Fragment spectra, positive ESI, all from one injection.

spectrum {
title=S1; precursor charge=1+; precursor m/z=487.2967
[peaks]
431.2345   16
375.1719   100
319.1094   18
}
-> Tentatively CC(C)(C)c1cc2c(c(C(C)(C)C)c1)OP(=O)(O)Oc1c(cc(C(C)(C)C)cc1C(C)(C)C)C2 (C29H43O4P, [M+H]+). Eluted at 5.9 min.
Annotated peaks: 319.1094: C17H20O4P+; 375.1719: C21H28O4P+; 431.2345: C25H36O4P+ loss of C4H8
Ranked candidates for C29H43O4P [M+H]+: 54% CC(C)(C)c1cc2c(c(C(C)(C)C)c1)OP(=O)(O)Oc1c(cc(C(C)(C)C)cc1C(C)(C)C)C2; 4% CC(C)(C)c1ccc2c(C(C)(C)C)c1Cc1c(C(C)(C)C)ccc(c1C(C)(C)C)OP(=O)(O)O2; 4% COP1(=O)Oc2c(cc(C(C)(C)C)cc2C(C)(C)C)-c2cc(C(C)(C)C)cc(C(C)(C)C)c2O1; 4% CC(C)(C)c1cc2c(c(C(C)(C)C)c1)Cc1c(cc(C(C)(C)C)cc1C(C)(C)C)OP(=O)(O)O2; 34% none of these

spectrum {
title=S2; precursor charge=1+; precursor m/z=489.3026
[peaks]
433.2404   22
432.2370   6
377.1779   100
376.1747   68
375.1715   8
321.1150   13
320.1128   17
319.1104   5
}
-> Best ion formula, uncertain: C29H44O4P+. The selected precursor is its M+2 isotope peak. Eluted at 6.1 min.

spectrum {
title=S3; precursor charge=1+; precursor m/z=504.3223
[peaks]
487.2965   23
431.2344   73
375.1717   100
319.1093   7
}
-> Best ion formula, uncertain: C29H47NO4P+. Eluted at 6.1 min.
Annotated peaks: 319.1093: C17H20O4P+; 375.1717: C21H28O4P+; 431.2344: C25H36O4P+ loss of C4H11N; 487.2965: C29H44O4P+ loss of NH3
Ranked candidates for C29H43O4P [M+NH4]+: 47% CC(C)(C)c1cc2c(c(C(C)(C)C)c1)OP(=O)(O)Oc1c(cc(C(C)(C)C)cc1C(C)(C)C)C2; 53% none of these

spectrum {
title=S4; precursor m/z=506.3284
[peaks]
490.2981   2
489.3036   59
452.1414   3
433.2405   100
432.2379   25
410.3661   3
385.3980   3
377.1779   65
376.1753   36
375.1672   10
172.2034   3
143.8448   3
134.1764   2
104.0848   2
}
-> Tentative formulas, best first: C29H48NO4S+, score 0.57; C32H45ClN3+, score 0.14; C23H49NNaO9+, score 0.14. Under C29H48NO4S+: assigned ions: 489.3036 C29H45O4S+, 433.2405 C25H37O4S+, 377.1779 C21H29O4S+. Precursor loses NH3 to 489.3036. Eluted at 6.1 min.

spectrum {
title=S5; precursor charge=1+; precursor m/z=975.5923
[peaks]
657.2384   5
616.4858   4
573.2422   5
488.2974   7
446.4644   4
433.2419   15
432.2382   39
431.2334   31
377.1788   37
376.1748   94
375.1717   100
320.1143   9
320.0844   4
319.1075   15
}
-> Best ion formula, uncertain: C58H87O8P2+. The selected precursor is its M+2 isotope peak. Eluted at 6.2 min.

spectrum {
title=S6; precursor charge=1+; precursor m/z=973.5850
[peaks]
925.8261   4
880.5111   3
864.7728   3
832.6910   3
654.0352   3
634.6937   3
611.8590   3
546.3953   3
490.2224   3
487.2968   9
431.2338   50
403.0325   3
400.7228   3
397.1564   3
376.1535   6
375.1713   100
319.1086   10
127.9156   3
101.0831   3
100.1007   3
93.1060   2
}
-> Best ion formula, uncertain: C58H87O8P2+. Eluted at 6.2 min.
Annotated peaks: 319.1086: C17H20O4P+; 375.1713: C21H28O4P+; 487.2968: C29H44O4P+
Ranked candidates for C29H43O4P [2M+H]+: 30% CC(C)(C)c1cc2c(c(C(C)(C)C)c1)OP(=O)(O)Oc1c(cc(C(C)(C)C)cc1C(C)(C)C)C2; 70% none of these

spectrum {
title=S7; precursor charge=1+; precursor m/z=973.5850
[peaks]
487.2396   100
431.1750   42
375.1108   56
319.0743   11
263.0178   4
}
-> Best ion formula, uncertain: C58H87O8P2+. A better scan would help confirm this. Eluted at 6.2 min.
Annotated peaks: 375.1108: C16H25O6P2+
Ranked candidates for C29H43O4P [2M+H]+: 30% CC(C)(C)c1cc2c(c(C(C)(C)C)c1)OP(=O)(O)Oc1c(cc(C(C)(C)C)cc1C(C)(C)C)C2; 70% none of these

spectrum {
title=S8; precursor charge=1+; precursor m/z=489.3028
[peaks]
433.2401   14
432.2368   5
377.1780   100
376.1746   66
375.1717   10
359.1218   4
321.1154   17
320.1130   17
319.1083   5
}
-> Best ion formula, uncertain: C29H44O4P+. The selected precursor is its M+2 isotope peak. Eluted at 6.2 min.

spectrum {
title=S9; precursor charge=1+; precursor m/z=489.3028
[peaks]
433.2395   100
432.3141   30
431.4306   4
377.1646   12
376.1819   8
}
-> Best ion formula, uncertain: C29H44O4P+. The selected precursor is its M+2 isotope peak. Eluted at 6.2 min.

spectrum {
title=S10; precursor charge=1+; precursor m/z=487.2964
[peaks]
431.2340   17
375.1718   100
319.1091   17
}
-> Tentatively CC(C)(C)c1cc2c(c(C(C)(C)C)c1)OP(=O)(O)Oc1c(cc(C(C)(C)C)cc1C(C)(C)C)C2 (C29H43O4P, [M+H]+). Likely class: Organic phosphoric acids and derivatives. Eluted at 6.2 min.
Annotated peaks: 319.1091: C17H20O4P+; 375.1718: C21H28O4P+; 431.2340: C25H36O4P+ loss of C4H8
Ranked candidates for C29H43O4P [M+H]+: 54% CC(C)(C)c1cc2c(c(C(C)(C)C)c1)OP(=O)(O)Oc1c(cc(C(C)(C)C)cc1C(C)(C)C)C2; 4% CC(C)(C)c1ccc2c(C(C)(C)C)c1Cc1c(C(C)(C)C)ccc(c1C(C)(C)C)OP(=O)(O)O2; 4% COP1(=O)Oc2c(cc(C(C)(C)C)cc2C(C)(C)C)-c2cc(C(C)(C)C)cc(C(C)(C)C)c2O1; 4% CC(C)(C)c1cc2c(c(C(C)(C)C)c1)Cc1c(cc(C(C)(C)C)cc1C(C)(C)C)OP(=O)(O)O2; 34% none of these

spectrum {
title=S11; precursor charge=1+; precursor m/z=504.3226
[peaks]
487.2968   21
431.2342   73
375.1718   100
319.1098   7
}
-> Best ion formula, uncertain: C29H47NO4P+. Eluted at 6.3 min.
Annotated peaks: 319.1098: C17H20O4P+; 375.1718: C21H28O4P+; 431.2342: C25H36O4P+ loss of C4H11N; 487.2968: C29H44O4P+ loss of NH3
Ranked candidates for C29H43O4P [M+NH4]+: 47% CC(C)(C)c1cc2c(c(C(C)(C)C)c1)OP(=O)(O)Oc1c(cc(C(C)(C)C)cc1C(C)(C)C)C2; 53% none of these

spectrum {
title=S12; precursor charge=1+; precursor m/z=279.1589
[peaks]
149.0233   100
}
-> Likely formula C16H22O4 ([M+H]+, ion C16H23O4+). Likely class: Benzene and substituted derivatives. Eluted at 6.3 min.
Annotated peaks: 149.0233: C8H5O3+
Ranked candidates for C16H22O4 [M+H]+: 30% Dibutyl phthalate, CCCCOC(=O)c1ccccc1C(=O)OCCCC; 6% Octyl hydrogen phthalate, CCCCCCCCOC(=O)c1ccccc1C(=O)O; 5% Diisobutyl phthalate, CC(C)COC(=O)c1ccccc1C(=O)OCC(C)C; 59% none of these

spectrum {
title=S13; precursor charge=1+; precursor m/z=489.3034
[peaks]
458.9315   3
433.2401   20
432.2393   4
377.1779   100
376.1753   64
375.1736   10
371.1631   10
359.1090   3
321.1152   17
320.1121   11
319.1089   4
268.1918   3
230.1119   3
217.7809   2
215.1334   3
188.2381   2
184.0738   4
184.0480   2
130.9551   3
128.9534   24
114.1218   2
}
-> Best ion formula, uncertain: C29H44O4P+. The selected precursor is its M+2 isotope peak. Eluted at 6.4 min.

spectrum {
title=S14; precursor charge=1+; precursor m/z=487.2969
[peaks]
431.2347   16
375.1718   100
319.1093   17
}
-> Tentatively CC(C)(C)c1cc2c(c(C(C)(C)C)c1)OP(=O)(O)Oc1c(cc(C(C)(C)C)cc1C(C)(C)C)C2 (C29H43O4P, [M+H]+). Likely class: Organic phosphoric acids and derivatives. Eluted at 6.5 min.
Annotated peaks: 319.1093: C17H20O4P+; 375.1718: C21H28O4P+; 431.2347: C25H36O4P+ loss of C4H8
Ranked candidates for C29H43O4P [M+H]+: 53% CC(C)(C)c1cc2c(c(C(C)(C)C)c1)OP(=O)(O)Oc1c(cc(C(C)(C)C)cc1C(C)(C)C)C2; 4% CC(C)(C)c1ccc2c(C(C)(C)C)c1Cc1c(C(C)(C)C)ccc(c1C(C)(C)C)OP(=O)(O)O2; 4% COP1(=O)Oc2c(cc(C(C)(C)C)cc2C(C)(C)C)-c2cc(C(C)(C)C)cc(C(C)(C)C)c2O1; 4% CC(C)(C)c1cc2c(c(C(C)(C)C)c1)Cc1c(cc(C(C)(C)C)cc1C(C)(C)C)OP(=O)(O)O2; 35% none of these

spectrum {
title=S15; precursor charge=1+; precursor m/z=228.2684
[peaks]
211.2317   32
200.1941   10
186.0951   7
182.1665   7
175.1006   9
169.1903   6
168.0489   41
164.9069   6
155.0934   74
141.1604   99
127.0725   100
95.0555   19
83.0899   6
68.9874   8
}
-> Best ion formula, uncertain: C15H34N+. A better scan would help confirm this. Some main peaks are unassigned, so the spectrum may be mixed. Eluted at 6.5 min.

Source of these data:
Sample origin: Homo sapiens
Mass spectrometer: LTQ Orbitrap Velos
Study design: Lipidomics of human cell lines to see how Zika virus infection changes host lipids, especially sphingolipids. Huh7 cells were mock or Zika infected for 24 and 48 h, HEK293T cells expressed ZIKV NS4B versus empty vector, and Huh7 cells were treated with sphingolipid synthesis inhibitors versus vehicle.
Material: cultured cells (lipid extract)
Method: positive ion mode lipidomics, LC-MS/MS
Time: 48 h post infection
Strain: Huh7 cell line
Treatment: mock infection
Project: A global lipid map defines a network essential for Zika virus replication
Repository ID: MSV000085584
